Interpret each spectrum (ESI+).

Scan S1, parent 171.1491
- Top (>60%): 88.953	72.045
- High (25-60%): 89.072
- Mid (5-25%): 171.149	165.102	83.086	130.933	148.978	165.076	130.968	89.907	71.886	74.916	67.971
Likely formula C9H18N2O ([M+H]+, ion C9H19N2O+). Some main peaks are unassigned, so the spectrum may be mixed. tR 468 s. Collision energy 30.

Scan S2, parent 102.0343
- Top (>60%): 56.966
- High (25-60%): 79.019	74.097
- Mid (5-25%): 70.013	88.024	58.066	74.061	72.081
No confident match or formula. tR 468 s. Collision energy 30.

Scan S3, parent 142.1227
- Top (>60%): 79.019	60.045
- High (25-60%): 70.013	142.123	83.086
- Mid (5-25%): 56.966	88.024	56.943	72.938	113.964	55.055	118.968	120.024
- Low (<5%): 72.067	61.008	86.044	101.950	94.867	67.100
The ion is C8H16NO+. Some main peaks are unassigned, so the spectrum may be mixed. The spectrum may be mixed. tR 468 s. Collision energy 30.

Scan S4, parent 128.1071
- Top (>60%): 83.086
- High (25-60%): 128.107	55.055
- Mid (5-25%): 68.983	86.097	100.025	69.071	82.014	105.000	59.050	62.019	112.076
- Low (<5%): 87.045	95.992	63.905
Tentative composition C7H14NO+. tR 469 s. Collision energy 30.
Peak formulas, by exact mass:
  55.055: C4H7+ (loss of C3H7NO)
  59.050: C3H7O+ (loss of C4H7N)
  69.071: C5H9+ (loss of C2H5NO)
  83.086: C6H11+ (loss of CH3NO)
  86.097: C5H12N+ (loss of C2H2O)
  112.076: C6H10NO+ (loss of CH4)
  128.107: C7H14NO+ (precursor)
Candidates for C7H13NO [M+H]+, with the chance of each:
  N-Cyclohexylformamide, O=CNC1CCCCC1 (0.29)
  Cyclohexanecarboxamide, NC(=O)C1CCCCC1 (0.05)
  not listed (0.66)

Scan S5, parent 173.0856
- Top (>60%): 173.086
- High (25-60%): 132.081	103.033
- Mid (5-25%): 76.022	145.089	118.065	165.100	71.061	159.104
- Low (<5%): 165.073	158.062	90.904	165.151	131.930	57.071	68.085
Tentative composition C6H13N4S+. tR 469 s. Collision energy 30.

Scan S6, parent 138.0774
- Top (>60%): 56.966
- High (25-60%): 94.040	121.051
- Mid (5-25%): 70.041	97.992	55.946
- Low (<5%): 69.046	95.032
The ion is C5H8N5+. The spectrum may be mixed. tR 469 s. Collision energy 30.

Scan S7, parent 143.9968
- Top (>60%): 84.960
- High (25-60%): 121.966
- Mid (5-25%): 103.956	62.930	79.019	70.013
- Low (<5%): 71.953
Likely inorganic or metal-containing ion. tR 469 s. Collision energy 30.

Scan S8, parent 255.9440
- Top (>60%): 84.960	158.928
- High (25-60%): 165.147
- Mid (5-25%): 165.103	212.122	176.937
Likely inorganic or metal-containing ion. tR 469 s. Collision energy 30.

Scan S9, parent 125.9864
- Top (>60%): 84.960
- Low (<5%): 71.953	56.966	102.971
Likely inorganic or metal-containing ion. tR 470 s. Collision energy 30.

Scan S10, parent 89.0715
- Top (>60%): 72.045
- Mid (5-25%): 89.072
Likely formula C3H8N2O ([M+H]+, ion C3H9N2O+). tR 470 s. Collision energy 30.
Peak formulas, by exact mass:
  72.045: C3H6NO+ (loss of NH3)
  89.072: C3H9N2O+ (precursor)
Candidates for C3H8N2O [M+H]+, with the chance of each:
  1,1-Dimethylurea, CN(C)C(N)=O (0.07)
  alaninamide, CC(N)C(N)=O (0.04)
  beta-alaninamide, NCCC(N)=O (0.03)
  not listed (0.86)

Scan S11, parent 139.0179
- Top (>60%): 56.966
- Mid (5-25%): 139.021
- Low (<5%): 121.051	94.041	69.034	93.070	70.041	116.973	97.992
Likely inorganic or metal-containing ion. tR 470 s. Collision energy 30.

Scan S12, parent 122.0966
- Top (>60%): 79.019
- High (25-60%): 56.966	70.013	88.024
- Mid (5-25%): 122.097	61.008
Tentative composition C8H12N+. The call may need more than this one scan. Some main peaks are unassigned, so the spectrum may be mixed. tR 470 s. Collision energy 30.

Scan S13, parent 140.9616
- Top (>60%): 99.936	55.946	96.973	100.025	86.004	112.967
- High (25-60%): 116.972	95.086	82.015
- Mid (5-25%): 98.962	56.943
Likely inorganic or metal-containing ion. tR 470 s. Collision energy 30.

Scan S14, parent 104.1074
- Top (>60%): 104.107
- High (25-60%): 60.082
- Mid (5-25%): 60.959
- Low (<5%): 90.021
Tentative composition C5H14NO+. May be an in-source fragment. tR 470 s. Collision energy 30.
Peak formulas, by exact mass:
  60.082: C3H10N+ (loss of C2H4O)
  104.107: C5H14NO+ (precursor)

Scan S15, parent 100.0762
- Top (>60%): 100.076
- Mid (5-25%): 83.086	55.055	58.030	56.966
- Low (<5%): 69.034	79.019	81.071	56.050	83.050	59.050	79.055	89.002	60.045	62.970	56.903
Tentative composition C5H10NO+. The spectrum may be mixed. tR 470 s. Collision energy 30.

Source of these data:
Organism or sample type: Homo sapiens
Instrument: Thermo Q Exactive Orbitrap
Strain: T24 bladder cancer cell line
Treatment: normoxia (control)
Time: 24 h
Material: cultured cells
Method: positive mode, reversed phase
Sample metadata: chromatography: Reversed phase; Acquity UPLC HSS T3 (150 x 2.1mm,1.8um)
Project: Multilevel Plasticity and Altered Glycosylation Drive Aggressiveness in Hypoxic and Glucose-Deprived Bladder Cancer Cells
